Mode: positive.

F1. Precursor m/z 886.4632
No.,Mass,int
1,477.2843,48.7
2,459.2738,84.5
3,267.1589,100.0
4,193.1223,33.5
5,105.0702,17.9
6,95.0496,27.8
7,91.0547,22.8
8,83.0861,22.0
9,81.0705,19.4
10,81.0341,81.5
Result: Fragments with one fitting formula: 105.0702 C8H9+, 95.0496 C6H7O+, 91.0547 C7H7+, 83.0861 C6H11+, 81.0705 C6H9+, 81.0341 C5H5O+. Possible markers: 91.0547 (benzyl or tropylium). Formula: undetermined. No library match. Collision energy 27.5.

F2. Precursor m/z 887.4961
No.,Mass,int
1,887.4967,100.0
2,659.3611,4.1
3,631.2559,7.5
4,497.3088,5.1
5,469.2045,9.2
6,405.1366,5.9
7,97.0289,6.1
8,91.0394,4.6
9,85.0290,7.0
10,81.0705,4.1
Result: C43H76NaO17+; most likely C43H76O17 as [M+Na]+. No structure assigned. Estimated probability 0.76. Collision energy 27.5.
Peak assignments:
  887.4967: precursor
  659.3611: C31H56NaO13+
  631.2559: C27H44NaO15+
  497.3088: C25H46NaO8+
  469.2045: C21H34NaO10+
  405.1366: C15H26NaO11+
  97.0289: C5H5O2+
  91.0394: C3H7O3+
  85.0290: C4H5O2+
  81.0705: C6H9+

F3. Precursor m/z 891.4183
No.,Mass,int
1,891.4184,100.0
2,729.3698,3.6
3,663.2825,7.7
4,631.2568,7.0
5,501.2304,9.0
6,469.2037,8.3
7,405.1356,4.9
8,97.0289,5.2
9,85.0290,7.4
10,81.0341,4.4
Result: Fragments with one fitting formula: 97.0289 C5H5O2+, 85.0290 C4H5O2+, 81.0341 C5H5O+. Formula: undetermined. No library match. Collision energy 27.5.

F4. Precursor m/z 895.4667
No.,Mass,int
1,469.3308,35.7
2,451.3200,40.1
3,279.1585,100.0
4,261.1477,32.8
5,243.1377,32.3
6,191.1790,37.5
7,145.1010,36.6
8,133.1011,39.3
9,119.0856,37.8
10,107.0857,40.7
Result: Fragments with one fitting formula: 145.1010 C11H13+, 133.1011 C10H13+, 119.0856 C9H11+, 107.0857 C8H11+. Formula: undetermined. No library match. Collision energy 27.5.

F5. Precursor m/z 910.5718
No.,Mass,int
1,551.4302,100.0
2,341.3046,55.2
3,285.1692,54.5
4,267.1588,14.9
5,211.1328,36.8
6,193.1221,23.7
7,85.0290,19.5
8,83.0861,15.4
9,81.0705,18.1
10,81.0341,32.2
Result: C45H84NO17+; most likely C45H80O17 as [M+NH4]+. No structure assigned. Estimated probability 0.81. Collision energy 27.5.
Peak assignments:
  551.4302: C33H59O6+
  341.3046: C21H41O3+
  285.1692: C15H25O5+
  267.1588: C15H23O4+
  211.1328: C12H19O3+
  193.1221: C12H17O2+
  85.0290: C4H5O2+
  83.0861: C6H11+
  81.0705: C6H9+
  81.0341: C5H5O+

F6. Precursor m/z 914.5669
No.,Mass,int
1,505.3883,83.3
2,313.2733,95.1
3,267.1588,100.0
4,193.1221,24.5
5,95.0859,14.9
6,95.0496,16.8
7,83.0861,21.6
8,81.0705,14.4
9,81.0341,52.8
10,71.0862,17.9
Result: Fragments with one fitting formula: 95.0859 C7H11+, 95.0496 C6H7O+, 83.0861 C6H11+, 81.0705 C6H9+, 81.0341 C5H5O+. Formula: undetermined. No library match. Collision energy 27.5.

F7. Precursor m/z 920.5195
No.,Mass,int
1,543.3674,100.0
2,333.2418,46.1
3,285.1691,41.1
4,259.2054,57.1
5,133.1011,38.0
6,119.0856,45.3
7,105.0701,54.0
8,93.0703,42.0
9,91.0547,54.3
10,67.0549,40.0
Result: C45H78NO18+; most likely C45H74O18 as [M+NH4]+. No structure assigned. Estimated probability 0.81. Collision energy 27.5.
Peak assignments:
  543.3674: C33H51O6+
  333.2418: C21H33O3+
  285.1691: C15H25O5+
  259.2054: C18H27O+
  133.1011: C10H13+
  119.0856: C9H11+
  105.0701: C8H9+
  93.0703: C7H9+
  91.0547: C7H7+
  67.0549: C5H7+

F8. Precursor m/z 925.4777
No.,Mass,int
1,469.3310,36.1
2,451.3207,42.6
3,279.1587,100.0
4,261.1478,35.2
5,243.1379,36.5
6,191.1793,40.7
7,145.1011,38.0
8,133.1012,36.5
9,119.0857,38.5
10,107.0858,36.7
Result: Best ion formula, uncertain: C47H73O18+. Estimated probability 0.80. Collision energy 27.5.
Peak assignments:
  469.3310: C30H45O4+
  451.3207: C30H43O3+
  279.1587: C16H23O4+
  261.1478: C16H21O3+
  243.1379: C16H19O2+
  191.1793: C14H23+
  145.1011: C11H13+
  133.1012: C10H13+
  119.0857: C9H11+
  107.0858: C8H11+

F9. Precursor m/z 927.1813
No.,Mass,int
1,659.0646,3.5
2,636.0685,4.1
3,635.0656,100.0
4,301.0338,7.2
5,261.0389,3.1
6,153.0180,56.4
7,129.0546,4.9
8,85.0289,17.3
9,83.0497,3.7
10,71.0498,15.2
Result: [M+H]+ of C42H38O24; a weak lead is CC1OC(Oc2c(-c3cc(O)c(O)c(O)c3-c3c(-c4oc5cc(O)cc(O)c5c(=O)c4OC4OC(C)C(O)C(O)C4O)cc(O)c(O)c3O)oc3cc(O)cc(O)c3c2=O)C(O)C(O)C1O or something close to it. Estimated probability 0.51. Collision energy 27.5.
Candidates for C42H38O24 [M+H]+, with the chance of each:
  CC1OC(Oc2c(-c3cc(O)c(O)c(O)c3-c3c(-c4oc5cc(O)cc(O)c5c(=O)c4OC4OC(C)C(O)C(O)C4O)cc(O)c(O)c3O)oc3cc(O)cc(O)c3c2=O)C(O)C(O)C1O, p=28%
  not listed, p=72%
Peak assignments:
  635.0656: C30H19O16+
  301.0338: C15H9O7+
  153.0180: C7H5O4+
  129.0546: C6H9O3+
  85.0289: C4H5O2+
  71.0498: C4H7O+

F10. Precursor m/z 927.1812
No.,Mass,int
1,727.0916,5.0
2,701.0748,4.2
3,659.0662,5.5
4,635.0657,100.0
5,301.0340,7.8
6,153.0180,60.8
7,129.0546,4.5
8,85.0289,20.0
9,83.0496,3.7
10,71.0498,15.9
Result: [M+H]+ of C42H38O24; a weak lead is CC1OC(Oc2c(-c3cc(O)c(O)c(O)c3-c3c(-c4oc5cc(O)cc(O)c5c(=O)c4OC4OC(C)C(O)C(O)C4O)cc(O)c(O)c3O)oc3cc(O)cc(O)c3c2=O)C(O)C(O)C1O or something close to it. Estimated probability 0.51. Collision energy 27.5.
Candidates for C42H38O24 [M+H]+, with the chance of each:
  CC1OC(Oc2c(-c3cc(O)c(O)c(O)c3-c3c(-c4oc5cc(O)cc(O)c5c(=O)c4OC4OC(C)C(O)C(O)C4O)cc(O)c(O)c3O)oc3cc(O)cc(O)c3c2=O)C(O)C(O)C1O, p=28%
  not listed, p=72%
Peak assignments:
  659.0662: C32H19O16+
  635.0657: C30H19O16+
  301.0340: C15H9O7+
  153.0180: C7H5O4+
  129.0546: C6H9O3+
  85.0289: C4H5O2+
  71.0498: C4H7O+

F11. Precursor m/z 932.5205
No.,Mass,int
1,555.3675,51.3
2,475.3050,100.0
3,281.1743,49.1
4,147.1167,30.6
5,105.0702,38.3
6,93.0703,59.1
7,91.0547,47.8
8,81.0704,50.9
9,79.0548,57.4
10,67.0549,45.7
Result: C46H78NO18+; most likely C46H74O18 as [M+NH4]+. No structure assigned. Estimated probability 0.76. Collision energy 27.5.
Peak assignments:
  555.3675: C34H51O6+
  475.3050: C28H43O6+
  281.1743: C16H25O4+
  147.1167: C11H15+
  105.0702: C8H9+
  93.0703: C7H9+
  91.0547: C7H7+
  81.0704: C6H9+
  79.0548: C6H7+
  67.0549: C5H7+

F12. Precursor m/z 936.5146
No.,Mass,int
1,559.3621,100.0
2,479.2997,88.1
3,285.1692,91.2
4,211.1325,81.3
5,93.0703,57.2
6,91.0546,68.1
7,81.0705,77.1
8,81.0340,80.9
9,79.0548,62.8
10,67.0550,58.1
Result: Best ion formula, uncertain: C45H78NO19+. Estimated probability 0.63. Collision energy 27.5.
Peak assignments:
  559.3621: C33H51O7+
  479.2997: C27H43O7+
  285.1692: C15H25O5+
  211.1325: C12H19O3+
  93.0703: C7H9+
  91.0546: C7H7+
  81.0705: C6H9+
  81.0340: C5H5O+
  79.0548: C6H7+
  67.0550: C5H7+

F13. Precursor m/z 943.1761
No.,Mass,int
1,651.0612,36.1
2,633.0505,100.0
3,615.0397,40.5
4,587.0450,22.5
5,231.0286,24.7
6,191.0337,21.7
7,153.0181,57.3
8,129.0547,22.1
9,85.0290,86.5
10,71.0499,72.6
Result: C42H39O25+; most likely C42H38O25 as [M+H]+. No structure assigned. Estimated probability 0.78. Collision energy 27.5.
Peak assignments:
  651.0612: C30H19O17+
  633.0505: C30H17O16+
  587.0450: C29H15O14+
  231.0286: C12H7O5+
  191.0337: C10H7O4+
  153.0181: C7H5O4+
  129.0547: C6H9O3+
  85.0290: C4H5O2+
  71.0499: C4H7O+

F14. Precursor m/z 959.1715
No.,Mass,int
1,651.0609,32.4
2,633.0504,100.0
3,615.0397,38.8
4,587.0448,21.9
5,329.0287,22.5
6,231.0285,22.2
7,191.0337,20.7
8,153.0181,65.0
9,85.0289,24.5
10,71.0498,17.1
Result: Best ion formula, uncertain: C42H39O26+. Estimated probability 0.83. Collision energy 27.5.
Peak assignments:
  651.0609: C30H19O17+
  633.0504: C30H17O16+
  587.0448: C29H15O14+
  329.0287: C16H9O8+
  231.0285: C12H7O5+
  191.0337: C10H7O4+
  153.0181: C7H5O4+
  85.0289: C4H5O2+
  71.0498: C4H7O+

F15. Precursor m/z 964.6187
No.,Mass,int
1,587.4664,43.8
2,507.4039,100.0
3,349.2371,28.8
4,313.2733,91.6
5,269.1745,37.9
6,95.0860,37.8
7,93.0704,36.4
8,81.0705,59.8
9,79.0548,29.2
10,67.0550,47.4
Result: Fragments with one fitting formula: 95.0860 C7H11+, 93.0704 C7H9+, 81.0705 C6H9+, 79.0548 C6H7+. Formula: undetermined. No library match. Collision energy 27.5.

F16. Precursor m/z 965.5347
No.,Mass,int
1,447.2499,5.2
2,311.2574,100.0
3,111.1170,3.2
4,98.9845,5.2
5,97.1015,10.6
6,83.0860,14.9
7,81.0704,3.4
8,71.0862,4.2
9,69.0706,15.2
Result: Best ion formula, uncertain: C44H87O18P2+. Estimated probability 0.69. Collision energy 27.5.
Peak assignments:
  447.2499: C22H40O7P+
  311.2574: C19H35O3+
  98.9845: H4O4P+
  97.1015: C7H13+
  83.0860: C6H11+
  71.0862: C5H11+
  69.0706: C5H9+

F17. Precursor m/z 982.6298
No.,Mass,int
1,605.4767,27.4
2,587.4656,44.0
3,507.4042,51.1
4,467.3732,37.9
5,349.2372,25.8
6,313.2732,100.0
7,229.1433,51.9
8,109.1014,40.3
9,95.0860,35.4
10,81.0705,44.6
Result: Fragments with one fitting formula: 109.1014 C8H13+, 95.0860 C7H11+, 81.0705 C6H9+. Formula: undetermined. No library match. Collision energy 27.5.

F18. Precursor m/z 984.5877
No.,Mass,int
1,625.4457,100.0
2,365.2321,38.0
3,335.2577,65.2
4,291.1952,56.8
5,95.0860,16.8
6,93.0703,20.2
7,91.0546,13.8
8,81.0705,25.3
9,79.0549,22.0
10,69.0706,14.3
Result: Fragments with one fitting formula: 95.0860 C7H11+, 93.0703 C7H9+, 91.0546 C7H7+, 81.0705 C6H9+. Formula: undetermined. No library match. Collision energy 27.5.

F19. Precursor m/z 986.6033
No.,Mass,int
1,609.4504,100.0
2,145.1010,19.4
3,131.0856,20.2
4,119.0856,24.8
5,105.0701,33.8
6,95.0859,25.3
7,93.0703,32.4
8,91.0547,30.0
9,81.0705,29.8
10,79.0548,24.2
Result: Fragments with one fitting formula: 145.1010 C11H13+, 131.0856 C10H11+, 119.0856 C9H11+, 105.0701 C8H9+, 95.0859 C7H11+, 93.0703 C7H9+, 91.0547 C7H7+, 81.0705 C6H9+, 79.0548 C6H7+. Possible markers: 91.0547 (benzyl or tropylium). Formula: undetermined. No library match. Collision energy 27.5.

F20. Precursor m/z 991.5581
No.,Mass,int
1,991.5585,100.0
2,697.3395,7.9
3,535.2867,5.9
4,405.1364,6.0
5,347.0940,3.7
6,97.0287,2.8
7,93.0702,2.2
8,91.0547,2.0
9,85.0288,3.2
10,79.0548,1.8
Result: Best ion formula, uncertain: C51H84NaO17+. Estimated probability 0.56. Collision energy 27.5.
Peak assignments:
  991.5585: precursor
  697.3395: C33H54NaO14+
  405.1364: C15H26NaO11+
  347.0940: C12H20NaO10+
  97.0287: C5H5O2+
  93.0702: C7H9+
  91.0547: C7H7+
  85.0288: C4H5O2+
  79.0548: C6H7+

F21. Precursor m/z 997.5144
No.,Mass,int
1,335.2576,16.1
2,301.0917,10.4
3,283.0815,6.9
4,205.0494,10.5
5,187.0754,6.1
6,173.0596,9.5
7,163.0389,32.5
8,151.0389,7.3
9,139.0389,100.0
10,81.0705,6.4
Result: Fragments with one fitting formula: 139.0389 C7H7O3+. Formula: undetermined. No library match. Collision energy 27.5.
